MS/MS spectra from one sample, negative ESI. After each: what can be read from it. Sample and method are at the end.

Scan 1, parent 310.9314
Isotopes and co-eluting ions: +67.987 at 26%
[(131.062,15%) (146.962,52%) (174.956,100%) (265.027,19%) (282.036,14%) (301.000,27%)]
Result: Likely inorganic or metal-containing ion. Estimated probability 0.80. Observed at 174 s. Collision energy 40.

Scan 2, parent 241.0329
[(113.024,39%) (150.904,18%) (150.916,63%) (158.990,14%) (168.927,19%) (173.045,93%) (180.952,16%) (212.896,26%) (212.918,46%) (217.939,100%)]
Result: Likely inorganic or metal-containing ion. Estimated probability 0.80. The spectrum may be mixed. Observed at 174 s. Collision energy 40.

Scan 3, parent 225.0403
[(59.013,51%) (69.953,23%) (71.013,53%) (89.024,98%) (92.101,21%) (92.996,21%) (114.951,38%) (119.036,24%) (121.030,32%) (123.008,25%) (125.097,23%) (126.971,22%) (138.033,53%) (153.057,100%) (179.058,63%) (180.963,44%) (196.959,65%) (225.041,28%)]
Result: Ion formula probably C10H9O6-. The call may need more than this one scan. The spectrum may be mixed. Observed at 174 s. Collision energy 40.

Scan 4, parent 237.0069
[(96.959,100%)[HO4S-] (115.003,50%)[C4H3O4-] (117.019,49%)[C4H5O4-] (120.997,50%) (132.991,36%) (152.997,34%) (171.164,22%) (180.118,24%) (186.196,22%)]
Result: Likely formula C7H10O7S ([M-H]-, ion C7H9O7S-). A better scan would help confirm this. Estimated probability 0.84. The spectrum may be mixed. Observed at 174 s. Collision energy 40.
Structure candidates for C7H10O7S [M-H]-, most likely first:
O=C(O)CC(SCC(O)C(=O)O)C(=O)O (in silico), p=0.15
other, p=0.85

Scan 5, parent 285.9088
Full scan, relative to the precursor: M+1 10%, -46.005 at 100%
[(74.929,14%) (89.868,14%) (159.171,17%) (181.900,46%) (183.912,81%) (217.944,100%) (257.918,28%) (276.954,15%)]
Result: Likely inorganic or metal-containing ion. Estimated probability 0.80. Observed at 175 s. Collision energy 40.

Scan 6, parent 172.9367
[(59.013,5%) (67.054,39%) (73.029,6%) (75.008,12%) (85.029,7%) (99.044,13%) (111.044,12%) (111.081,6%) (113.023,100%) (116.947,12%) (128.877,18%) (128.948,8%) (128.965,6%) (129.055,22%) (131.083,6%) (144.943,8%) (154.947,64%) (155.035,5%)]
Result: Unassigned. The spectrum may be mixed. Observed at 175 s. Collision energy 40.

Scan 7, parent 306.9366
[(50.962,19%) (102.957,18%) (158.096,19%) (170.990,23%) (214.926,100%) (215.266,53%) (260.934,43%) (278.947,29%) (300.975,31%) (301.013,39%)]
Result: Likely inorganic or metal-containing ion. Estimated probability 0.80. The spectrum may be mixed. Observed at 175 s. Collision energy 40.

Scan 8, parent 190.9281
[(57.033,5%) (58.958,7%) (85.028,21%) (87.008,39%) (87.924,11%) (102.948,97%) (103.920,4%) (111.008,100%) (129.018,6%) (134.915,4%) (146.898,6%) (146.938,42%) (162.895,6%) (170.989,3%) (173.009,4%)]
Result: Likely inorganic or metal-containing ion. Estimated probability 0.80. The spectrum may be mixed. Observed at 175 s. Collision energy 40.

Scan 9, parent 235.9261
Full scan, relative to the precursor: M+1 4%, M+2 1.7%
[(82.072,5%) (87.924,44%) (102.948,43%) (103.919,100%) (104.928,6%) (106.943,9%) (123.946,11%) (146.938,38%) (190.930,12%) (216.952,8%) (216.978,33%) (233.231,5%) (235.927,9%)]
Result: Likely inorganic or metal-containing ion. Estimated probability 0.80. Observed at 175 s. Collision energy 40.

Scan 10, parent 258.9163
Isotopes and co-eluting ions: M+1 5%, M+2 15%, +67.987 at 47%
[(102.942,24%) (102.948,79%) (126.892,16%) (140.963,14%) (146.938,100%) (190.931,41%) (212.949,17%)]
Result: Likely inorganic or metal-containing ion. Estimated probability 0.80. Observed at 175 s. Collision energy 40.

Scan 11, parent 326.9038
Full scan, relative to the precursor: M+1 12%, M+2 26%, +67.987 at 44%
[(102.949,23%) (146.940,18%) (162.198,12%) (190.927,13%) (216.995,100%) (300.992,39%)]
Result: Likely inorganic or metal-containing ion. A better scan would help confirm this. Estimated probability 0.78. Observed at 175 s. Collision energy 40.

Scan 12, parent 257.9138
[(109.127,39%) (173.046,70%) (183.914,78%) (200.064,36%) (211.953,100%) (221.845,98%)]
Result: Likely inorganic or metal-containing ion. Estimated probability 0.80. The spectrum may be mixed. Observed at 175 s. Collision energy 40.

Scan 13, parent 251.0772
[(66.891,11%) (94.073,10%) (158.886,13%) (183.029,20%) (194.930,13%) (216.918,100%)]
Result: Ion formula probably C9H15O8-. A better scan would help confirm this. Some main peaks are unassigned, so the spectrum may be mixed. The spectrum may be mixed. Observed at 175 s. Collision energy 40.

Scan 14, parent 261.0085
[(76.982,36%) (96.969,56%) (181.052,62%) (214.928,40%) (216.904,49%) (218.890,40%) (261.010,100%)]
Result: Likely inorganic or metal-containing ion. Estimated probability 0.65. The spectrum may be mixed. Observed at 176 s. Collision energy 40.

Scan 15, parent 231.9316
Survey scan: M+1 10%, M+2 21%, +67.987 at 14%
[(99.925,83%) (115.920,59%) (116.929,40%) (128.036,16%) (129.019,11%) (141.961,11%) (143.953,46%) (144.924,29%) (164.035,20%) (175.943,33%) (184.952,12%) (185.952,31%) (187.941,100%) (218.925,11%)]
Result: Likely inorganic or metal-containing ion. Estimated probability 0.80. Observed at 176 s. Collision energy 40.

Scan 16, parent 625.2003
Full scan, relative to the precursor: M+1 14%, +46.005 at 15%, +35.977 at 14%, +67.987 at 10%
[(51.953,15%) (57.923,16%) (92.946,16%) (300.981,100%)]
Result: Ion formula probably C25H37O18-. A better scan would help confirm this. Estimated probability 0.70. Observed at 176 s. Collision energy 40.

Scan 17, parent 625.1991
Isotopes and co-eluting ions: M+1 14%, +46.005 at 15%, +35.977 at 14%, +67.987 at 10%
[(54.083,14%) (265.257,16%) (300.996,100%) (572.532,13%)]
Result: Ion formula probably C25H37O18-. A better scan would help confirm this. Estimated probability 0.70. Observed at 176 s. Collision energy 40.

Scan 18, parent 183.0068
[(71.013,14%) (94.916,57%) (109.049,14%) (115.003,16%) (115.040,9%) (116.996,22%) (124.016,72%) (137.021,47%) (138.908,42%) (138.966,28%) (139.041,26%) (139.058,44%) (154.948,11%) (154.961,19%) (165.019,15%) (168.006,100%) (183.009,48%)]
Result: No annotation. The spectrum may be mixed. Observed at 176 s. Collision energy 40.

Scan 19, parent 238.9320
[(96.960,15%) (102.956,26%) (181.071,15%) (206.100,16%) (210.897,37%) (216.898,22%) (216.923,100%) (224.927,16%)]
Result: Likely inorganic or metal-containing ion. Estimated probability 0.65. The spectrum may be mixed. Observed at 176 s. Collision energy 40.

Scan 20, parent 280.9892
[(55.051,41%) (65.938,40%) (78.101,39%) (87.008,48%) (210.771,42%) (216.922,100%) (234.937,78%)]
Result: Likely inorganic or metal-containing ion. Estimated probability 0.65. The spectrum may be mixed. Observed at 176 s. Collision energy 40.

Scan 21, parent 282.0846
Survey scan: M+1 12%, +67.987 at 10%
[(63.899,4%) (133.006,6%) (133.016,21%) (140.922,4%) (150.041,100%)[C5H4N5O-] (181.916,5%) (215.953,43%) (254.045,5%) (282.085,38%)[C10H12N5O5- precursor]]
Result: Likely formula C10H13N5O5 ([M-H]-, ion C10H12N5O5-). Estimated probability 0.72. Observed at 176 s. Collision energy 40.
Structure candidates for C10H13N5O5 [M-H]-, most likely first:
Crotonoside, Nc1nc(O)nc2c1ncn2C1OC(CO)C(O)C1O, p=0.23
Guanosine, Nc1nc2c(ncn2C2OC(CO)C(O)C2O)c(=O)[nH]1, p=0.15
Nc1c2ncn(C3OC(CO)C(O)C3O)c2nc[n+]1[O-], p=0.04
other, p=0.58

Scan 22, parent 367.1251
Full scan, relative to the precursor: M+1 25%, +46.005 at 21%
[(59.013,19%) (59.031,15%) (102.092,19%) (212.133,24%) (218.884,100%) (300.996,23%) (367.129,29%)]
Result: Unassigned. Observed at 177 s. Collision energy 40.

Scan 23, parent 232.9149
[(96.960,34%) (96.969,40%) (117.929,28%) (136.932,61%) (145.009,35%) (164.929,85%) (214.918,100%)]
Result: Likely inorganic or metal-containing ion. Estimated probability 0.80. The spectrum may be mixed. Observed at 177 s. Collision energy 40.

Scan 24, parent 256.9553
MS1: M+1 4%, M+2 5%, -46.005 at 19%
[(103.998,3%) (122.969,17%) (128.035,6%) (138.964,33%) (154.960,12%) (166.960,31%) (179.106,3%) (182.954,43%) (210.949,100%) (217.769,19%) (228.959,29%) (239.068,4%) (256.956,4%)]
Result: Likely inorganic or metal-containing ion. Estimated probability 0.80. Observed at 177 s. Collision energy 40.

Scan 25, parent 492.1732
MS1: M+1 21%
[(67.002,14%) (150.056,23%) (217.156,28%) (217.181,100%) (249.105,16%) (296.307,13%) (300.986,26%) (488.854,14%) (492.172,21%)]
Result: Unknown. Observed at 178 s. Collision energy 40.

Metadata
Source: Triticum aestivum
Mass spectrometer: Thermo Q Exactive HF-X Orbitrap
Extract: 80% methanol
Material: grain
Strain: Zhengmai 7698
Method: negative polarity, C18
Sample metadata: cultivar: ZM7698; chromatography: Reversed phase; Thermo Hypersil GOLD C18 (100 x 2.1mm, 1.9um)
Title: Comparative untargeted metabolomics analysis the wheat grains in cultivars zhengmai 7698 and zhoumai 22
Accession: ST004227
